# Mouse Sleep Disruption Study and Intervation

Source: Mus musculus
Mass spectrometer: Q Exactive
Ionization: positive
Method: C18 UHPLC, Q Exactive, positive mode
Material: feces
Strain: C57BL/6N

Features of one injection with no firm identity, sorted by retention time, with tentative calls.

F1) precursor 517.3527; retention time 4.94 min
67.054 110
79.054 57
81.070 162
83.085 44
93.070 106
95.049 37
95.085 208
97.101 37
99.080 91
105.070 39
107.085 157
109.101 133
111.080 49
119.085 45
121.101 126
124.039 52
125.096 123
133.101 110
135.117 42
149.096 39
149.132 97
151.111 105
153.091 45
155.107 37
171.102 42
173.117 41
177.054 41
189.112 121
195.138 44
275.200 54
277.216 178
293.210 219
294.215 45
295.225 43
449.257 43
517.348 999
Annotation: Ion formula probably C31H49O6+. This scan alone may not settle the call.

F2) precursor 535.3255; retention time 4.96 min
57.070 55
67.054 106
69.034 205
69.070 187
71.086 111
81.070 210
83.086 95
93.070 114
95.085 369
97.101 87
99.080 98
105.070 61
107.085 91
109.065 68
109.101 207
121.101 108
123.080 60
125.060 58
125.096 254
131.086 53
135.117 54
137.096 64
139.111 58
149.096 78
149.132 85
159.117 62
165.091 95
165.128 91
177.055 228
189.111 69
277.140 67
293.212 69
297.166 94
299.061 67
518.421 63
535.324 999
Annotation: Formula candidates: C30H47O8+ (96% of fragment height). Assuming C30H47O8+: assigned ions: 177.055 C10H9O3+, 125.096 C8H13O+, 95.085 C7H11+, 81.070 C6H9+.

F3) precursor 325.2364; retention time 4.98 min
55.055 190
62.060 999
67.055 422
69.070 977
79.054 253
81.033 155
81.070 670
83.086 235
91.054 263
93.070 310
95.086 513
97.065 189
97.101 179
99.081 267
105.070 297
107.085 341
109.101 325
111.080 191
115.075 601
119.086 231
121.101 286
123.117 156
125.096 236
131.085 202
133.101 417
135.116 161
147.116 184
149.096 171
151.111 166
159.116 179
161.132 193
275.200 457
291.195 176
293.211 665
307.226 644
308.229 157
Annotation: Losses from the precursor: H2O to 307.226, CH4O to 293.211. Main product ions: 307.226 C19H31O3+, 293.211 C18H29O3+, 115.075 C6H11O2+, 95.086 C7H11+, 81.070 C6H9+, 69.070 C5H9+. Ion C19H33O4+, likely [M+H]+ of C19H32O4; structure open.

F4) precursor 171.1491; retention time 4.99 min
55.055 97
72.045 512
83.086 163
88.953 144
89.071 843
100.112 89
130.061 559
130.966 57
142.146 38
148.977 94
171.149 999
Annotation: Fragments: 89.071 C3H9N2O+, 83.086 C6H11+, 72.045 C3H6NO+. Ion C9H19N2O+, likely [M+H]+ of C9H18N2O; structure open.
Possible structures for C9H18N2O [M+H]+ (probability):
- 3-Cyclohexyl-1,1-dimethylurea, CN(C)C(=O)NC1CCCCC1 (10%)
- none of these (90%)

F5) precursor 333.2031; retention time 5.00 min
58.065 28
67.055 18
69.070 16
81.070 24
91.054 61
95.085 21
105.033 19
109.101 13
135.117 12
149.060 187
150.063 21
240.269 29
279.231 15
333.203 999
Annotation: Ion formula probably C18H30NaO4+.

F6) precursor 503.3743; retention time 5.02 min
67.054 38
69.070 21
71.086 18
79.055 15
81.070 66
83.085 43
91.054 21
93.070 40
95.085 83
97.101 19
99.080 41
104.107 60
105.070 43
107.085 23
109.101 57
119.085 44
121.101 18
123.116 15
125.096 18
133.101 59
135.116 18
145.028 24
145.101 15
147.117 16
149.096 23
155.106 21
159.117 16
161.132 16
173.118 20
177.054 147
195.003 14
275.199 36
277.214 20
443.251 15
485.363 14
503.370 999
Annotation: Composition C31H51O5+; not identified further. This scan alone may not settle the call.

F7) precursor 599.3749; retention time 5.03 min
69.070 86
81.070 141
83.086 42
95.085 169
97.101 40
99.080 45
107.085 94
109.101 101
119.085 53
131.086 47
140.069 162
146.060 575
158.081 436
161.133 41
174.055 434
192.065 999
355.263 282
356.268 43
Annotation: Small ions: 158.081 C7H12NO3+, 119.085 C9H11+, 109.101 C8H13+, 107.085 C8H11+, 95.085 C7H11+, 81.070 C6H9+, 69.070 C5H9+.

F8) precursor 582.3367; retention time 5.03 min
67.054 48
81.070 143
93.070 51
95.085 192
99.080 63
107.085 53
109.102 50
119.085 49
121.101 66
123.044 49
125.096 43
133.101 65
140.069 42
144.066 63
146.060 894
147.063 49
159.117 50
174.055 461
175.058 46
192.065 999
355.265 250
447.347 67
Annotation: Small ions: 159.117 C12H15+, 144.066 C6H10NO3+, 133.101 C10H13+, 121.101 C9H13+, 107.085 C8H11+, 95.085 C7H11+, 93.070 C7H9+, 81.070 C6H9+. Formula candidates: C29H48N3O9+ (100% of fragment height).

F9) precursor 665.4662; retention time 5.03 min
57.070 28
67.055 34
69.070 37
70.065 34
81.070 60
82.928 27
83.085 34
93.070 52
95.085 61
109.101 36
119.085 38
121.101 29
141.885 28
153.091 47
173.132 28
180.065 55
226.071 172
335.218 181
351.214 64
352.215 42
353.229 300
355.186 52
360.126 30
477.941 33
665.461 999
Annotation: Small ions: 119.085 C9H11+, 109.101 C8H13+, 95.085 C7H11+, 93.070 C7H9+, 83.085 C6H11+, 81.070 C6H9+, 69.070 C5H9+, 67.055 C5H7+.

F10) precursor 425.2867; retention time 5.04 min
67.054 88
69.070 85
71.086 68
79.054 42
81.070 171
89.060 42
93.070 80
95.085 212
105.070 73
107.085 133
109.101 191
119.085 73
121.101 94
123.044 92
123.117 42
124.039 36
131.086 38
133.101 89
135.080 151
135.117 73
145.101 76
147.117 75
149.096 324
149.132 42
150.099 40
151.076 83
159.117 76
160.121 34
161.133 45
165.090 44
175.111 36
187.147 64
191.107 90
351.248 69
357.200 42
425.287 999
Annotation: Ion C22H42NaO6+, likely [M+Na]+ of C22H42O6; structure open. Another ion of the same compound would help confirm this.

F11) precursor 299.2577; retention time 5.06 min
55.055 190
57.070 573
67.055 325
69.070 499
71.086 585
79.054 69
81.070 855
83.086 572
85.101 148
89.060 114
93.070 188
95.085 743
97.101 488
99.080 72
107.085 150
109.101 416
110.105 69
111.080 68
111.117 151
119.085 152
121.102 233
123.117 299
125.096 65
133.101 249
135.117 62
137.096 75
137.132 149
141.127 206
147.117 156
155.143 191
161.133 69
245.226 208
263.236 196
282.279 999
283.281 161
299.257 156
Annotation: Losses from the precursor: 2 H2O to 263.236, 3 H2O to 245.226. Fragment formulas: 95.085 C7H11+, 81.070 C6H9+, 71.086 C5H11+. Ion C18H35O3+, likely [M+H]+ of C18H34O3; structure open. Likely class: Fatty Acyls.
Possible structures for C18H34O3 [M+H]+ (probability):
- 9-Oxooctadecanoic acid, CCCCCCCCCC(=O)CCCCCCCC(=O)O (46%)
- 10-Oxooctadecanoic acid, CCCCCCCCC(=O)CCCCCCCCC(=O)O (5%)
- FA 18:1+1O, CCCCCCCCC1OC1CCCCCCCC(=O)O (4%)
- none of these (45%)

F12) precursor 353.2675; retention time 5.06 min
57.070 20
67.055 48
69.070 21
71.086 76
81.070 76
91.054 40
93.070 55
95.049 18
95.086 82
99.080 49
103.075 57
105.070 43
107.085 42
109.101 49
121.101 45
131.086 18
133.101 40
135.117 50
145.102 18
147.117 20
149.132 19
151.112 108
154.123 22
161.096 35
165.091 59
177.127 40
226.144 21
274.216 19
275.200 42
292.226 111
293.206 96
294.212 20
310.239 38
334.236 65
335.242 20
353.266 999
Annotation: Ion C21H37O4+, likely [M+H]+ of C21H36O4; structure open. This scan alone may not settle the call.

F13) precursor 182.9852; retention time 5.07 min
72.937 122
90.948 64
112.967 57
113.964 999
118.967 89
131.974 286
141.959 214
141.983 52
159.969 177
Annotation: Reads as inorganic or metal-containing ion.

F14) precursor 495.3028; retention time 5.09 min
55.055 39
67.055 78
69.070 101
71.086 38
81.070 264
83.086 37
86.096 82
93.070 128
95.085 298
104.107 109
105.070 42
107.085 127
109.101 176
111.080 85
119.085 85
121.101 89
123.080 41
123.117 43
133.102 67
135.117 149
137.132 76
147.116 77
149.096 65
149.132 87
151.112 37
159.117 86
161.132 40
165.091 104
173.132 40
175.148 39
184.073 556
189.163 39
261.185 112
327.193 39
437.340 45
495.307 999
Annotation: Small ions: 135.117 C10H15+, 109.101 C8H13+, 107.085 C8H11+, 104.107 C5H14NO+, 95.085 C7H11+, 93.070 C7H9+, 81.070 C6H9+, 69.070 C5H9+.

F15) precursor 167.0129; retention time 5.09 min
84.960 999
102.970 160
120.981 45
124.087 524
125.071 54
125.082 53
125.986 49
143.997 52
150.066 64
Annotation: Likely calcium adduct ion: CaC5H7N2O2+.

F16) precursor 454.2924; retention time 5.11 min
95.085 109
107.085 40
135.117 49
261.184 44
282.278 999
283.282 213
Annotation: Likely the lipid LPE 16:0 (C21H44NO7P, [M+H]+). This scan alone may not settle the call.
